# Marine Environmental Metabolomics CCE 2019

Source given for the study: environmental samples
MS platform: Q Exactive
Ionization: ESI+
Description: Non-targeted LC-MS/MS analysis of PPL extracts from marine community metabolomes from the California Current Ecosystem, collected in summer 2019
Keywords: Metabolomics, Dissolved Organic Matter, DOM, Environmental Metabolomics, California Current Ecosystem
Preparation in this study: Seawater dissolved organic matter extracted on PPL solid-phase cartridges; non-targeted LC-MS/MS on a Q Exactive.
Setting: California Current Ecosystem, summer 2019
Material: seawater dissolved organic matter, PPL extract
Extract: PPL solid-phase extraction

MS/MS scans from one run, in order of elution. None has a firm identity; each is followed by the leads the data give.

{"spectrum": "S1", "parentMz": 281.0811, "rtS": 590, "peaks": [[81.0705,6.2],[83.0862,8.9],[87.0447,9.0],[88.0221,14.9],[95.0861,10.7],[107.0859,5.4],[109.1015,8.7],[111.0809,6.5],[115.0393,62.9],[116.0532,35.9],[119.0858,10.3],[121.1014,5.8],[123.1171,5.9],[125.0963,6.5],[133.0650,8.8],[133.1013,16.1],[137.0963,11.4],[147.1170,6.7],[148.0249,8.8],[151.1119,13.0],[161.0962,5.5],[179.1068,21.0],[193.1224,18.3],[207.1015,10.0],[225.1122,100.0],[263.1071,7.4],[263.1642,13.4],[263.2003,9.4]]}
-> The ion is C10H21N2OS3+. This scan alone may not settle the call. Some main peaks are unassigned, so the spectrum may be mixed.

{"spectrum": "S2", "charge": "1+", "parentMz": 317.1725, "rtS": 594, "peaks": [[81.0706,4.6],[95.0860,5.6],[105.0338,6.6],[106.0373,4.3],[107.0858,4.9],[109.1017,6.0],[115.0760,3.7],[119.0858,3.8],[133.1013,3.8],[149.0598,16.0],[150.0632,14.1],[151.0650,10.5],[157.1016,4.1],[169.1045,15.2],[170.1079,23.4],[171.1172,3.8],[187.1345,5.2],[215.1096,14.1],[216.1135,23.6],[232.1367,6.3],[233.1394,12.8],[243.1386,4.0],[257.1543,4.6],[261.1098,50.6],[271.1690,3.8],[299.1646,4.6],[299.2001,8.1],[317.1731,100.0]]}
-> Ion formula probably C17H26NaO4+. Confidence 0.54.
Peak formulas, by exact mass: 81.0706 C6H9+; 95.0860 C7H11+; 105.0338 C7H5O+; 107.0858 C8H11+; 109.1017 C8H13+; 115.0760 C6H11O2+; 119.0858 C9H11+; 133.1013 C10H13+; 149.0598 C9H9O2+; 157.1016 C12H13+; 171.1172 C13H15+; 216.1135 C12H17NaO2+•; 243.1386 C16H19O2+ (loss of CH7NaO2); 257.1543 C17H21O2+ (loss of H5NaO2); 261.1098 C13H18NaO4+ (loss of C4H8); 317.1731 precursor

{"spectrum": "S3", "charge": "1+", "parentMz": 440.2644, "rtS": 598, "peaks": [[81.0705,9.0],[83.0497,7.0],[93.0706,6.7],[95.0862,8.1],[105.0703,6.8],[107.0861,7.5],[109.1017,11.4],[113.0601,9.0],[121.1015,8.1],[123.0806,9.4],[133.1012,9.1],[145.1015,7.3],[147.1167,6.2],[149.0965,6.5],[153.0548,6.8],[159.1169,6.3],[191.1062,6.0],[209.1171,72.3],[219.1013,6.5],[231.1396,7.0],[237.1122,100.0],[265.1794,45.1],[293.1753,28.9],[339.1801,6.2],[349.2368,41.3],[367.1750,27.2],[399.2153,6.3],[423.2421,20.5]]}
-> Ion formula probably C23H38NO7+. Confidence 0.88.
Peak formulas, by exact mass: 81.0705 C6H9+; 83.0497 C5H7O+; 93.0706 C7H9+; 95.0862 C7H11+; 105.0703 C8H9+; 107.0861 C8H11+; 109.1017 C8H13+; 113.0601 C6H9O2+; 121.1015 C9H13+; 123.0806 C8H11O+; 133.1012 C10H13+; 145.1015 C11H13+; 147.1167 C11H15+; 149.0965 C10H13O+; 153.0548 C8H9O3+; 159.1169 C12H15+; 209.1171 C12H17O3+; 219.1013 C13H15O3+; 231.1396 C15H19O2+; 237.1122 C13H17O4+; 293.1753 C17H25O4+

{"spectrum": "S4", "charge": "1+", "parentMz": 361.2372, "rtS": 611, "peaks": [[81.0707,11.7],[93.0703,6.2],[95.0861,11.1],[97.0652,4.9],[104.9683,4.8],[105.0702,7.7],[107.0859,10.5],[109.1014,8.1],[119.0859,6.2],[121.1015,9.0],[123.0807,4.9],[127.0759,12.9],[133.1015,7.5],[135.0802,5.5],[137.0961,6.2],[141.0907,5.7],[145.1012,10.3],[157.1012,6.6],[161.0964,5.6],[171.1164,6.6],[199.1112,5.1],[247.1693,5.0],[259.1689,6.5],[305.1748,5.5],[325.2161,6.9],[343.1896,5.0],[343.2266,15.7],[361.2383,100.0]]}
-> The ion is C22H33O4+. Confidence 0.99.
Peak formulas, by exact mass: 81.0707 C6H9+; 93.0703 C7H9+; 95.0861 C7H11+; 97.0652 C6H9O+; 105.0702 C8H9+; 107.0859 C8H11+; 109.1014 C8H13+; 119.0859 C9H11+; 121.1015 C9H13+; 123.0807 C8H11O+; 127.0759 C7H11O2+; 133.1015 C10H13+; 135.0802 C9H11O+; 137.0961 C9H13O+; 141.0907 C8H13O2+; 145.1012 C11H13+; 157.1012 C12H13+; 161.0964 C11H13O+; 247.1693 C16H23O2+; 305.1748 C18H25O4+ (loss of C4H8); 361.2383 precursor

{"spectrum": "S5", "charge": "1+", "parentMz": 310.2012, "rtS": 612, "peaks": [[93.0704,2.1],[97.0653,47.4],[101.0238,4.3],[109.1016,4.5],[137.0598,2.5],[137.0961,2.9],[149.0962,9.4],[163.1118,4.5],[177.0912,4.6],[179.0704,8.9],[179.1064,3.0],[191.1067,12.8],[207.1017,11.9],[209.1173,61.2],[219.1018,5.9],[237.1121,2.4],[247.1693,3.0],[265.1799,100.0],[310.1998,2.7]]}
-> C17H28NO4+; most likely C17H24O4 as [M+NH4]+. No structure assigned. Confidence 0.85.
Peak formulas, by exact mass: 97.0653 C6H9O+; 101.0238 C4H5O3+; 109.1016 C8H13+; 149.0962 C10H13O+; 163.1118 C11H15O+; 177.0912 C11H13O2+; 179.0704 C10H11O3+; 191.1067 C12H15O2+; 207.1017 C12H15O3+; 209.1173 C12H17O3+; 265.1799 C16H25O3+ (loss of CH3NO); 310.1998 precursor

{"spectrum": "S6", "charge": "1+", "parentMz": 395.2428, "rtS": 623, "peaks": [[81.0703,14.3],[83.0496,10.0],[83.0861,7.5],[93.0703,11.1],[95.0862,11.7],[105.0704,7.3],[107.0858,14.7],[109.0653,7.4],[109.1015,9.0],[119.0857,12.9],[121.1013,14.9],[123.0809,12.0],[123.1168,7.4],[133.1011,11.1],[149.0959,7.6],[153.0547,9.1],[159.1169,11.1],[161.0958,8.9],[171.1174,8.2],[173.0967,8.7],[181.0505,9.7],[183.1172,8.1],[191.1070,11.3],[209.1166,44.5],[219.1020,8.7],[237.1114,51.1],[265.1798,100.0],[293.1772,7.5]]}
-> Ion formula probably C22H35O6+. Confidence 0.63.
Peak formulas, by exact mass: 81.0703 C6H9+; 83.0496 C5H7O+; 83.0861 C6H11+; 93.0703 C7H9+; 95.0862 C7H11+; 105.0704 C8H9+; 107.0858 C8H11+; 109.0653 C7H9O+; 109.1015 C8H13+; 119.0857 C9H11+; 121.1013 C9H13+; 123.0809 C8H11O+; 123.1168 C9H15+; 133.1011 C10H13+; 149.0959 C10H13O+; 153.0547 C8H9O3+; 159.1169 C12H15+; 161.0958 C11H13O+; 171.1174 C13H15+; 173.0967 C12H13O+; 181.0505 C9H9O4+; 183.1172 C14H15+; 191.1070 C12H15O2+; 219.1020 C13H15O3+; 265.1798 C16H25O3+
Chance of each structure for C22H34O6 [M+H]+: 0.29 delta18-13-NeuroF, CCC(O)C=CC(O)C1CC(O)C(CC=CCC=CCC=CCCC(=O)O)O1; 0.05 CCC=CCC(O)C=CC(O)C1CC(O)C(CC=CCC=CCCC(=O)O)O1; 0.03 CCC(O)C=CC1OC(C(O)CC=CCC=CCC=CCCC(=O)O)CC1O; 0.63 other

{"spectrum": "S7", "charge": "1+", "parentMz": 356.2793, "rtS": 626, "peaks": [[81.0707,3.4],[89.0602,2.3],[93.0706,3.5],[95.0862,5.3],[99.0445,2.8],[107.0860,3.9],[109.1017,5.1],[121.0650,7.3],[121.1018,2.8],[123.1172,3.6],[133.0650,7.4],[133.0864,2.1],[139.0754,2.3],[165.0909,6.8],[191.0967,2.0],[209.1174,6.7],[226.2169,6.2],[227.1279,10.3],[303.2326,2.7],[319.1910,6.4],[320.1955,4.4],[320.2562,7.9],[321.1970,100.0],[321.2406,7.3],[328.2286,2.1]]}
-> The ion is C20H38NO4+. This scan alone may not settle the call. Some main peaks are unassigned, so the spectrum may be mixed.

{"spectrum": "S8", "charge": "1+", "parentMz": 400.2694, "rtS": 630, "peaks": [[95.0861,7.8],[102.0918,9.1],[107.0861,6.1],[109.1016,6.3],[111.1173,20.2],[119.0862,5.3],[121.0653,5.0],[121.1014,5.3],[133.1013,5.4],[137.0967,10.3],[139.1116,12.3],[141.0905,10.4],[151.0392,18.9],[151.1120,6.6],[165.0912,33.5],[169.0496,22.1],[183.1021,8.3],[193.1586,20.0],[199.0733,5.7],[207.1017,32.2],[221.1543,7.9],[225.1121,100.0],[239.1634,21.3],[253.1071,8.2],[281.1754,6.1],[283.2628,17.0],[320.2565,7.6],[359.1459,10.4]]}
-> C21H38NO6+; most likely C21H34O6 as [M+NH4]+. No structure assigned. Confidence 0.82.
Peak formulas, by exact mass: 95.0861 C7H11+; 107.0861 C8H11+; 109.1016 C8H13+; 111.1173 C8H15+; 119.0862 C9H11+; 121.0653 C8H9O+; 121.1014 C9H13+; 133.1013 C10H13+; 137.0967 C9H13O+; 139.1116 C9H15O+; 151.0392 C8H7O3+; 151.1120 C10H15O+; 165.0912 C10H13O2+; 169.0496 C8H9O4+; 183.1021 C10H15O3+; 193.1586 C13H21O+; 207.1017 C12H15O3+; 221.1543 C14H21O2+; 225.1121 C12H17O4+; 281.1754 C16H25O4+

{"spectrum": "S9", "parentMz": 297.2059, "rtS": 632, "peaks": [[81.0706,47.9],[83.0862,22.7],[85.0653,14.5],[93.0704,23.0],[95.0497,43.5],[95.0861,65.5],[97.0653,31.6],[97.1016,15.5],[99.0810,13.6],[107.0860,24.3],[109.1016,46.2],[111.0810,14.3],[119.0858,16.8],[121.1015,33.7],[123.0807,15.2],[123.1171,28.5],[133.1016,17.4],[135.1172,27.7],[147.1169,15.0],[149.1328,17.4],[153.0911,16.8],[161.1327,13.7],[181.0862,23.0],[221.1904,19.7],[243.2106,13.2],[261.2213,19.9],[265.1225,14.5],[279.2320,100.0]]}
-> The ion is C17H29O4+. Confidence 0.96.
Peak formulas, by exact mass: 81.0706 C6H9+; 83.0862 C6H11+; 85.0653 C5H9O+; 93.0704 C7H9+; 95.0497 C6H7O+; 95.0861 C7H11+; 97.0653 C6H9O+; 97.1016 C7H13+; 99.0810 C6H11O+; 107.0860 C8H11+; 109.1016 C8H13+; 111.0810 C7H11O+; 119.0858 C9H11+; 121.1015 C9H13+; 123.0807 C8H11O+; 123.1171 C9H15+; 133.1016 C10H13+; 135.1172 C10H15+; 147.1169 C11H15+; 149.1328 C11H17+; 153.0911 C9H13O2+; 161.1327 C12H17+; 181.0862 C10H13O3+; 221.1904 C15H25O+ (loss of C2H4O3)

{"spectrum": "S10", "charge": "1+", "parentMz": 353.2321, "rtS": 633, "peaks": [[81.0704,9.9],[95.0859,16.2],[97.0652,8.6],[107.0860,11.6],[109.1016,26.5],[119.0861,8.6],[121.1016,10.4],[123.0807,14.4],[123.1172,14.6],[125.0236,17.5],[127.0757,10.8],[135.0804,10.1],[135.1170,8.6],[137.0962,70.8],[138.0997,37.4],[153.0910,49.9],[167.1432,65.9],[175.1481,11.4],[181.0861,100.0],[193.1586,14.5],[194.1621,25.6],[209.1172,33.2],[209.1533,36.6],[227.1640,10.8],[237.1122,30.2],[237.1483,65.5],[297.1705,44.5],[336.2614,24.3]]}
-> C20H33O5+; most likely C20H32O5 as [M+H]+. No structure assigned. Confidence 0.90.
Peak formulas, by exact mass: 81.0704 C6H9+; 95.0859 C7H11+; 97.0652 C6H9O+; 107.0860 C8H11+; 109.1016 C8H13+; 119.0861 C9H11+; 121.1016 C9H13+; 123.0807 C8H11O+; 123.1172 C9H15+; 125.0236 C6H5O3+; 127.0757 C7H11O2+; 135.0804 C9H11O+; 135.1170 C10H15+; 137.0962 C9H13O+; 153.0910 C9H13O2+; 167.1432 C11H19O+; 175.1481 C13H19+; 181.0861 C10H13O3+; 193.1586 C13H21O+; 209.1172 C12H17O3+; 227.1640 C13H23O3+; 237.1122 C13H17O4+; 297.1705 C16H25O5+ (loss of C4H8)

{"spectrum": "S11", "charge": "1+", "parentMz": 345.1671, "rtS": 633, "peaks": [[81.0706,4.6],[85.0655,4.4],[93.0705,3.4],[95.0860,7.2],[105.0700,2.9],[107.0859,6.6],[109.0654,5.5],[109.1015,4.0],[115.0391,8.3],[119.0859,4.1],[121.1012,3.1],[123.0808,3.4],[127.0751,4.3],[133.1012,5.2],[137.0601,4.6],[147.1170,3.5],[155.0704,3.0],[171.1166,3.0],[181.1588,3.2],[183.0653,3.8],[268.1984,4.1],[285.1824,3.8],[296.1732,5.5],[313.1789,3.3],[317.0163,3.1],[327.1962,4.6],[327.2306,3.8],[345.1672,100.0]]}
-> Ion formula probably C18H26NaO5+. Confidence 0.56.
Peak formulas, by exact mass: 81.0706 C6H9+; 85.0655 C5H9O+; 93.0705 C7H9+; 95.0860 C7H11+; 105.0700 C8H9+; 107.0859 C8H11+; 109.0654 C7H9O+; 109.1015 C8H13+; 115.0391 C5H7O3+; 119.0859 C9H11+; 121.1012 C9H13+; 123.0808 C8H11O+; 127.0751 C7H11O2+; 133.1012 C10H13+; 137.0601 C8H9O2+; 147.1170 C11H15+; 155.0704 C8H11O3+; 171.1166 C13H15+; 181.1588 C12H21O+; 183.0653 C9H11O4+; 345.1672 precursor
Chance of each structure for C18H26O5 [M+Na]+: 0.18 rezishanone D, CC=CCCC(=O)C1=C(O)C2(C)C(=O)C(C)(O)C1CC2OCC; 0.82 other

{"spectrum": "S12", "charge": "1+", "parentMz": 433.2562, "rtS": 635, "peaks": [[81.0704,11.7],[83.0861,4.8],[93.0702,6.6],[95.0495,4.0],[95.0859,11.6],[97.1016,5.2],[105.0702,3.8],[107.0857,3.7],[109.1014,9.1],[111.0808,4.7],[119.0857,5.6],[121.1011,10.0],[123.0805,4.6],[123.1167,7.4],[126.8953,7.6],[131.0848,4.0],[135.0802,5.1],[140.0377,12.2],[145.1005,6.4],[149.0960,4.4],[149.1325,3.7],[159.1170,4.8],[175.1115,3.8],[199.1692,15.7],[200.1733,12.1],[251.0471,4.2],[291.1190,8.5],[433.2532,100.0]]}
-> Small ions: 159.1170 C12H15+, 149.1325 C11H17+, 123.0805 C8H11O+, 121.1011 C9H13+, 119.0857 C9H11+, 111.0808 C7H11O+, 109.1014 C8H13+, 107.0857 C8H11+, 105.0702 C8H9+, 97.1016 C7H13+, 95.0859 C7H11+, 95.0495 C6H7O+, 93.0702 C7H9+, 83.0861 C6H11+, 81.0704 C6H9+.

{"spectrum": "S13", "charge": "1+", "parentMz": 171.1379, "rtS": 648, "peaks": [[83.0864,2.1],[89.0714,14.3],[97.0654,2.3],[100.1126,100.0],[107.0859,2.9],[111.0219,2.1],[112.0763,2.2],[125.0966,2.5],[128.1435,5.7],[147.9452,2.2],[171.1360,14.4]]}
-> Ion formula probably C10H19O2+. This spectrum alone may not be enough to confirm it. Some main peaks are unassigned, so the spectrum may be mixed.

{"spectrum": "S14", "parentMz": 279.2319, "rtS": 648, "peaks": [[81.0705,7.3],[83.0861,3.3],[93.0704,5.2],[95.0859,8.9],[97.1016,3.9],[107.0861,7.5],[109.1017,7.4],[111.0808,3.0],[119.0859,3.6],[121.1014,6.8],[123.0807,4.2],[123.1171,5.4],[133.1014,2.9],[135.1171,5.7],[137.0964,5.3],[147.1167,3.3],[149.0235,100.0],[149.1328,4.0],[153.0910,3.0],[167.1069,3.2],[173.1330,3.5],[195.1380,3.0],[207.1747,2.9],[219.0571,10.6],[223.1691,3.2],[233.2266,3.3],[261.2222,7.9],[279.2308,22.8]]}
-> The ion is C18H31O2+. Some main peaks are unassigned, so the spectrum may be mixed.

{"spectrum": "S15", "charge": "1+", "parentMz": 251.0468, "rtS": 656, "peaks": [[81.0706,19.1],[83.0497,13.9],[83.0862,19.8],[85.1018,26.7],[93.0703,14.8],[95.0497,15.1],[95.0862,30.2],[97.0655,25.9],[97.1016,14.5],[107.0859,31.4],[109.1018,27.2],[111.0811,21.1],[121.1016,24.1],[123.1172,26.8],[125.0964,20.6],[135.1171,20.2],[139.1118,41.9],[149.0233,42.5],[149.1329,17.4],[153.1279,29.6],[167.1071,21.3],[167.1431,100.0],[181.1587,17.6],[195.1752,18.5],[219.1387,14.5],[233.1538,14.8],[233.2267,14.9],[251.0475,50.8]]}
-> Small ions: 107.0859 C8H11+, 97.0655 C6H9O+, 95.0497 C6H7O+, 93.0703 C7H9+, 83.0497 C5H7O+.

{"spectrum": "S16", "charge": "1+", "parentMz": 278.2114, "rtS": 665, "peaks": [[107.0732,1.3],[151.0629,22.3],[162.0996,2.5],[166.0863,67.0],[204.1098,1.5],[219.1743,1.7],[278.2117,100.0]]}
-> [M+H]+ of C17H27NO2, probably 2-Ethylhexyl 4-(dimethylamino)benzoate, CCCCC(CC)COC(=O)c1ccc(N(C)C)cc1. Confidence 0.79.
Peak formulas, by exact mass: 151.0629 C8H9NO2+•; 166.0863 C9H12NO2+ from *OC(=O)c1ccc(N(C)C)cc1; 278.2117 precursor
Chance of each structure for C17H27NO2 [M+H]+: 0.79 2-Ethylhexyl 4-(dimethylamino)benzoate, CCCCC(CC)COC(=O)c1ccc(N(C)C)cc1; 0.11 octyl 4-(dimethylamino)benzoate, CCCCCCCCOC(=O)c1ccc(N(C)C)cc1; 0.10 other

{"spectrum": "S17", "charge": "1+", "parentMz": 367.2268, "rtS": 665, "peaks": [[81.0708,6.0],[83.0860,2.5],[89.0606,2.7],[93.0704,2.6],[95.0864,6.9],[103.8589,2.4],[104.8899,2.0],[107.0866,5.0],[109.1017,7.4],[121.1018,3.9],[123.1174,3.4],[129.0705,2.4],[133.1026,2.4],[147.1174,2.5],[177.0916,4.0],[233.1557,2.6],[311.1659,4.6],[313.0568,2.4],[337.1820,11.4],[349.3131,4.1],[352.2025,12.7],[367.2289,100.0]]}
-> C24H31O3+; most likely C24H30O3 as [M+H]+. No structure assigned. Confidence 0.83.
Peak formulas, by exact mass: 81.0708 C6H9+; 83.0860 C6H11+; 93.0704 C7H9+; 95.0864 C7H11+; 107.0866 C8H11+; 109.1017 C8H13+; 121.1018 C9H13+; 123.1174 C9H15+; 129.0705 C10H9+; 133.1026 C10H13+; 147.1174 C11H15+; 177.0916 C11H13O2+; 311.1659 C20H23O3+ (loss of C4H8); 367.2289 precursor

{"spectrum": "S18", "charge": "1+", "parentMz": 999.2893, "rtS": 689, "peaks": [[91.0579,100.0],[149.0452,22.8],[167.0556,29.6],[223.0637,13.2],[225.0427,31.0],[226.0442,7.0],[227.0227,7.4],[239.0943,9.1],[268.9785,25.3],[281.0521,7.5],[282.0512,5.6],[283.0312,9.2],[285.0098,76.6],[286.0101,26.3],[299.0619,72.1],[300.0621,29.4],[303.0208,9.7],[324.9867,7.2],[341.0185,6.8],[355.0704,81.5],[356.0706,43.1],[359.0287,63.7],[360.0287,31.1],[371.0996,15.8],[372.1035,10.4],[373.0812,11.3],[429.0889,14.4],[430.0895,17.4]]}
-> Reads as siloxane background ion. Confidence 0.95.

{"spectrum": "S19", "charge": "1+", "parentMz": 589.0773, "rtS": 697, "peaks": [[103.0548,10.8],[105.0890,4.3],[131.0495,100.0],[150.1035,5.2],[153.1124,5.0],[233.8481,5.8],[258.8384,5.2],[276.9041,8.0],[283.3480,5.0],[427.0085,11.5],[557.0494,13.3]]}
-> Small ions: 150.1035 C8H12N3+, 103.0548 C8H7+.
